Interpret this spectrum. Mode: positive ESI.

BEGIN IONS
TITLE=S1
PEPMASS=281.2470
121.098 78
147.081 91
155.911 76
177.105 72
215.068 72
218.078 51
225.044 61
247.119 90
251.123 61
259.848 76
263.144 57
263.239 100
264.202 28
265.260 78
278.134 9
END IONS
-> Ion formula C18H33O2+; adduct and structure open. This scan alone may not settle the call. Much of the strong signal is not assigned to this ion. RT = 343 s

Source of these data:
Organism listed for the study: Homo sapiens
MS platform: maXis
Material: personal beauty product
Method: UPLC-Q-TOF maXis positive mode
Study: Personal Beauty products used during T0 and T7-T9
